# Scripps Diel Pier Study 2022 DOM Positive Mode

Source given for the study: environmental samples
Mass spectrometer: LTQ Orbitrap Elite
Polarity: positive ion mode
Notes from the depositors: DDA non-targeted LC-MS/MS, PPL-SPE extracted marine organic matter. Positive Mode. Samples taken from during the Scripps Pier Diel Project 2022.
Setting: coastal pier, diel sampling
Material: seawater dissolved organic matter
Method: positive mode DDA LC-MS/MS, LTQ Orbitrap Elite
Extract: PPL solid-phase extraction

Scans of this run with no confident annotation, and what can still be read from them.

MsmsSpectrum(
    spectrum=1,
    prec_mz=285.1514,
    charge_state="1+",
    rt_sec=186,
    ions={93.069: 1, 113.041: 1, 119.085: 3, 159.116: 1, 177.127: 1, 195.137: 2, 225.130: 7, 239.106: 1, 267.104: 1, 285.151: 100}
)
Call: Losses from the precursor: C2H4O2 to 225.130. Candidate ion formulas, none certain: C15H25O3S+, score 0.88. If right, neutral C15H24O3S, [M+H]+. Under C15H25O3S+: peaks explained: 225.130 C13H21OS+, 195.137 C12H19O2+, 177.127 C12H17O+, 159.116 C12H15+, 119.085 C9H11+, 113.041 C6H9S+, 93.069 C7H9+. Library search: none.

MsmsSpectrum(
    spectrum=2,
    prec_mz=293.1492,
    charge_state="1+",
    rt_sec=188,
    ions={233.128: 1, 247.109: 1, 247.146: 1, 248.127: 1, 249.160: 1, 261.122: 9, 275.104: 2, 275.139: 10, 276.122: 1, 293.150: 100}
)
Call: Losses from the precursor: H2O to 275.139, CH4O to 261.122, CH3NO to 248.127. No confident formula. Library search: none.

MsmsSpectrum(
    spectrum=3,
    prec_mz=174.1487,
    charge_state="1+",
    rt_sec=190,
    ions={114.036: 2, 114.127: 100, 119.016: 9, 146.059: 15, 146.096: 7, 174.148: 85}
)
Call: Tentative composition C9H20NO2+. The call may need more than this one scan.
Structure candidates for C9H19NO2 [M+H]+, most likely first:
6% 3-(hexylamino)propanoic acid, CCCCCCNCCC(=O)O
5% Imagabalin, CCCC(C)CC(N)CC(=O)O
89% other
Assigned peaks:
114.127 = C7H16N+ (loss of C2H4O2)
174.148 = precursor

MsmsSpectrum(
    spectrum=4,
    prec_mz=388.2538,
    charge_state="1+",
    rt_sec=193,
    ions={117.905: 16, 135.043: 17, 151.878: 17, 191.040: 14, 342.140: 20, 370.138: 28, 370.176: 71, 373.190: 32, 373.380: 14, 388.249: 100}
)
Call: Tentative composition C16H38NO9+. This scan alone may not settle the call.

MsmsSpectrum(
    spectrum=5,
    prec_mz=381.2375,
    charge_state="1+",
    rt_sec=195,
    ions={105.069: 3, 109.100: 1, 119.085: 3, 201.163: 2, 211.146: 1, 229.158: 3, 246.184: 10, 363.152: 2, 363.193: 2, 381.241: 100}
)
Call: Fragments with one fitting formula: 119.085 C9H11+, 109.100 C8H13+, 105.069 C8H9+. Candidate ion formulas, none certain: C20H33N2O5+, score 0.45. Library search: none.

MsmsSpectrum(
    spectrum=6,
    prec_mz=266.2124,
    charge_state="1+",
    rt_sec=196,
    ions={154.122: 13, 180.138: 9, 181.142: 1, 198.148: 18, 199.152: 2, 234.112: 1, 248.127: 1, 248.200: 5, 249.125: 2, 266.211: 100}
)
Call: Losses from the precursor: H2O to 248.200, C5H8 to 198.148. Fragments with one fitting formula: 154.122 C9H16NO+. No confident formula. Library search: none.

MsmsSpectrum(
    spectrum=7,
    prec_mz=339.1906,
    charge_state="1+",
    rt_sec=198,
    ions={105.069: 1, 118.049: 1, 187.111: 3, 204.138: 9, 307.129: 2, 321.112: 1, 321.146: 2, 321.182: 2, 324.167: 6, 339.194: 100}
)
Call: Candidate ion formulas, none certain: C17H27N2O5+, score 0.92. If right, neutral C17H26N2O5, [M+H]+. Under C17H27N2O5+: fragments: 204.138 C13H18NO+, 187.111 C13H15O+, 118.049 C4H8NO3+, 105.069 C8H9+. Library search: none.

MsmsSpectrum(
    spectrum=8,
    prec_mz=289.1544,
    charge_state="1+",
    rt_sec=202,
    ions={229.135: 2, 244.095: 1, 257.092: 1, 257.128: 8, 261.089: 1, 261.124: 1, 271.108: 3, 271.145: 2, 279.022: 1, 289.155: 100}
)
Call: Losses from the precursor: CH4O to 257.128, C2H7N to 244.095. No confident formula. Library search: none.

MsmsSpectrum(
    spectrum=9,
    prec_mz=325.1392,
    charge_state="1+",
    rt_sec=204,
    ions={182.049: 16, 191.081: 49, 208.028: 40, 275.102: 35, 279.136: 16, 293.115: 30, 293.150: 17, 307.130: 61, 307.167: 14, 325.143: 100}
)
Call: No confident formula. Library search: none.

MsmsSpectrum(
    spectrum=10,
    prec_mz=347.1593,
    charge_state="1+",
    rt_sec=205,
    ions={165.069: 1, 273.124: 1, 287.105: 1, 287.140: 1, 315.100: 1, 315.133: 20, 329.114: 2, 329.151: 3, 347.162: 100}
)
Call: Losses from the precursor: CH4O to 315.133. Candidate ion formulas, none certain: C18H23N2O5+, score 0.81. If right, neutral C18H22N2O5, [M+H]+. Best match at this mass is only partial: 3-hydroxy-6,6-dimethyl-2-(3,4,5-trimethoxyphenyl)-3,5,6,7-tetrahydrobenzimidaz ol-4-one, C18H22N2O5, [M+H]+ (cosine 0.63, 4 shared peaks).

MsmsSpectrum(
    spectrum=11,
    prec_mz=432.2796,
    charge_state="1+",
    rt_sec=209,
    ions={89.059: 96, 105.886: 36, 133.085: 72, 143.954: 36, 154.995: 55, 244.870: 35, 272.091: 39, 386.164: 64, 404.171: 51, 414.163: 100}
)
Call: The ion is C18H42NO10+. This scan alone may not settle the call.

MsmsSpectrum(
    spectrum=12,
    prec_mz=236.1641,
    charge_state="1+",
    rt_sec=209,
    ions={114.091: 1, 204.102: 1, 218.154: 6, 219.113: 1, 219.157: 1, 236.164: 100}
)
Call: C14H22NO2+; most likely C14H21NO2 as [M+H]+. No structure assigned.
Structure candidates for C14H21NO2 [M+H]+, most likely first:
10% N,O-Didesmethyltramadol, CNCC1CCCCC1(O)c1cccc(O)c1
7% 6-(2-phenylethylamino)hexanoic acid, O=C(O)CCCCCNCCc1ccccc1
83% other
Assigned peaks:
114.091 = C6H12NO+
218.154 = C14H20NO+ (loss of H2O)
236.164 = precursor

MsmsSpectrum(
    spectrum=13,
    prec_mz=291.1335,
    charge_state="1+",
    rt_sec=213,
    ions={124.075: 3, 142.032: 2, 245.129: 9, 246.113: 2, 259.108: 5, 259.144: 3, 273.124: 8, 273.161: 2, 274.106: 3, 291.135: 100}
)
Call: Losses from the precursor: NH3 to 274.106, CH4O to 259.108. Fragments with one fitting formula: 124.075 C7H10NO+. No confident formula. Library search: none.

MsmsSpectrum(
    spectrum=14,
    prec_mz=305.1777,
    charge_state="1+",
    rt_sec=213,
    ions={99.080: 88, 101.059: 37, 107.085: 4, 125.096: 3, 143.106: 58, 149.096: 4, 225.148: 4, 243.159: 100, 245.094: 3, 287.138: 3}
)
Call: Candidate ion formulas, none certain: C15H29O4S+, score 0.87. If right, neutral C15H28O4S, [M+H]+. Under C15H29O4S+: assigned ions: 243.159 C13H23O4+, 143.106 C8H15O2+, 107.085 C8H11+, 101.059 C5H9O2+, 99.080 C6H11O+. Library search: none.

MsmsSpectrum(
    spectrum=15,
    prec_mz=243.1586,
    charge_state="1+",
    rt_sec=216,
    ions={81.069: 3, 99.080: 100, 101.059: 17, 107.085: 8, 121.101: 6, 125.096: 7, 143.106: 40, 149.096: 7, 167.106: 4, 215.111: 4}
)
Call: Tentative composition C13H23O4+.
Assigned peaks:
99.080 = C6H11O+
101.059 = C5H9O2+
107.085 = C8H11+
121.101 = C9H13+
125.096 = C8H13O+
143.106 = C8H15O2+
149.096 = C10H13O+ (loss of C3H10O3)
167.106 = C10H15O2+ (loss of C3H8O2)

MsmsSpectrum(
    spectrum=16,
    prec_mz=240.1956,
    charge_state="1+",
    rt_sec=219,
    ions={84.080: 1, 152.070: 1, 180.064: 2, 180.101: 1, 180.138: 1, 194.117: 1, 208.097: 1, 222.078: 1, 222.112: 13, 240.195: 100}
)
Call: Tentative composition C14H26NO2+. The call may need more than this one scan.

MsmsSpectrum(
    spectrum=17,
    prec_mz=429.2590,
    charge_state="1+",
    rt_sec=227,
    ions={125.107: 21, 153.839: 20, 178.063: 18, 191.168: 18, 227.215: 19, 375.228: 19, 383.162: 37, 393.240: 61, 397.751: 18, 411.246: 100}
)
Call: Tentative composition C21H37N2O7+.

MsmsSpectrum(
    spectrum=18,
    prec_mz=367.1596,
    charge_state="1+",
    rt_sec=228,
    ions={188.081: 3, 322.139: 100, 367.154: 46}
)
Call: Tentative composition C16H23N4O6+.
Assigned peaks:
322.139 = C15H20N3O5+ (loss of CH3NO)

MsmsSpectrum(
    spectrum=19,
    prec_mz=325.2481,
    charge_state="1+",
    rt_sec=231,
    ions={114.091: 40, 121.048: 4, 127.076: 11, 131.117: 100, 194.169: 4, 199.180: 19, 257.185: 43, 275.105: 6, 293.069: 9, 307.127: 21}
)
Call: C18H33N2O3+; most likely C18H32N2O3 as [M+H]+. No structure assigned.
Assigned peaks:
114.091 = C6H12NO+
127.076 = C7H11O2+
131.117 = C6H15N2O+
199.180 = C11H23N2O+
257.185 = C13H25N2O3+ (loss of C5H8)

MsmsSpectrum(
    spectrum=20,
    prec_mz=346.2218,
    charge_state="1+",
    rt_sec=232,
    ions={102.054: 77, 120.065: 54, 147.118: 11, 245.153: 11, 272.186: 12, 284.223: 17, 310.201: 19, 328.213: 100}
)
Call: C17H32NO6+; most likely C17H31NO6 as [M+H]+. No structure assigned.

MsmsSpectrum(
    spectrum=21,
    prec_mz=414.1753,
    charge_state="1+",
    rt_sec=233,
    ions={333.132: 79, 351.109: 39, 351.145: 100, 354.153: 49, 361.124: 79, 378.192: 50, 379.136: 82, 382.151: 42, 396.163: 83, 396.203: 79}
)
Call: Tentative composition C19H28NO9+.

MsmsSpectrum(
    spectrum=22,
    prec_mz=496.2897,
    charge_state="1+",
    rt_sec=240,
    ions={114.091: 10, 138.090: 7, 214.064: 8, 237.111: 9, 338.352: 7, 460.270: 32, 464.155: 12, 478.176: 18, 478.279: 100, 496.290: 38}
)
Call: C26H42NO8+; most likely C26H41NO8 as [M+H]+. No structure assigned.
Assigned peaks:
114.091 = C6H12NO+
138.090 = C8H12NO+
237.111 = C13H17O4+
478.279 = C26H40NO7+ (loss of H2O)
496.290 = precursor

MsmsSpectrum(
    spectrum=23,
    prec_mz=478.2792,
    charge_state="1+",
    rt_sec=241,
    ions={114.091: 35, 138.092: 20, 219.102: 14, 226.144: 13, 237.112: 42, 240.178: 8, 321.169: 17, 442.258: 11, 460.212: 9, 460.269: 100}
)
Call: Losses from the precursor: 2 H2O to 442.258. Fragments with one fitting formula: 114.091 C6H12NO+. No confident formula. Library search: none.

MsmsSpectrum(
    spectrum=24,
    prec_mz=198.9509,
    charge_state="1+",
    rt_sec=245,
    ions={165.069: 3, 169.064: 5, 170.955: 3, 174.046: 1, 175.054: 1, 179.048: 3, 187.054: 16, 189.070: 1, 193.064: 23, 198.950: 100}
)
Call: Losses from the precursor: CO to 170.955. No confident formula. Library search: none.

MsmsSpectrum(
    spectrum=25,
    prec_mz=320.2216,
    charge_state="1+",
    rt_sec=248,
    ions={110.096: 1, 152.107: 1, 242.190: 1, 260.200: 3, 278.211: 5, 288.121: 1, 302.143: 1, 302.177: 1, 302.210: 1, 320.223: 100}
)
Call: Losses from the precursor: H2O to 302.210, C2H2O to 278.211, C2H4O2 to 260.200. Candidate ion formulas, none certain: C19H30NO3+, score 0.95. If right, neutral C19H29NO3, [M+H]+. Under C19H30NO3+: peaks explained: 302.210 C19H28NO2+, 278.211 C17H28NO2+, 260.200 C17H26NO+, 152.107 C9H14NO+, 110.096 C7H12N+. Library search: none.

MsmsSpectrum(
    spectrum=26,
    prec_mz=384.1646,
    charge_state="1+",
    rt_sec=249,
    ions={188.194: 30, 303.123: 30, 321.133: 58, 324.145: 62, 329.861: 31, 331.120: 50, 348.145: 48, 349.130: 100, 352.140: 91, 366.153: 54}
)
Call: Tentative composition C18H26NO8+. The call may need more than this one scan.

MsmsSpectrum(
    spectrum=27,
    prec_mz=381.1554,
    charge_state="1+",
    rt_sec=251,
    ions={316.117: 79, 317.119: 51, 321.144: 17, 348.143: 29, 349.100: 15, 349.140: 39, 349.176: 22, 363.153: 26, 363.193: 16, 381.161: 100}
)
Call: No confident formula. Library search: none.

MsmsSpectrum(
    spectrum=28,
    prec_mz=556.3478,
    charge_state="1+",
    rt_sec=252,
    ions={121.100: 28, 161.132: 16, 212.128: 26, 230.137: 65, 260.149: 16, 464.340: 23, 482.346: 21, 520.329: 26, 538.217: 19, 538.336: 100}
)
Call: Losses from the precursor: H2O to 538.336, C2H2O3 to 482.346. Candidate ion formulas, none certain: C29H50NO9+, score 0.91. If right, neutral C29H49NO9, [M+H]+. Under C29H50NO9+: peaks explained: 538.336 C29H48NO8+, 482.346 C27H48NO6+, 260.149 C12H22NO5+, 230.137 C11H20NO4+, 212.128 C11H18NO3+, 161.132 C12H17+, 121.100 C9H13+. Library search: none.

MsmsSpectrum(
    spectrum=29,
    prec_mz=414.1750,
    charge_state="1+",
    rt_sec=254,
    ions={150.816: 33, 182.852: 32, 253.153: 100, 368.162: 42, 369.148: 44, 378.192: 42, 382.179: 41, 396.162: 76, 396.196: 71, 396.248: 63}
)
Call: Tentative composition C19H28NO9+. This scan alone may not settle the call.

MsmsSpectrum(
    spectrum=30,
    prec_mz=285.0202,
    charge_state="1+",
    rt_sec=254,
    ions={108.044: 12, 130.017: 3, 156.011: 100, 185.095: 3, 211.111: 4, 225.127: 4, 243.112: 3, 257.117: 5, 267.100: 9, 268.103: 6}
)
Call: Tentatively Sulfachloropyridazine, Nc1ccc(S(=O)(=O)Nc2ccc(Cl)nn2)cc1 or a related isomer (C10H9ClN4O2S, [M+H]+). Class: Benzene and substituted derivatives. This scan alone may not settle the call.
Structure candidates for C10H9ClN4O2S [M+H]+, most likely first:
47% Sulfachloropyridazine, Nc1ccc(S(=O)(=O)Nc2ccc(Cl)nn2)cc1
15% Sulfaclozine, Nc1ccc(S(=O)(=O)Nc2cncc(Cl)n2)cc1
38% other
Assigned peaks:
108.044 = C6H6NO+
156.011 = C6H6NO2S+
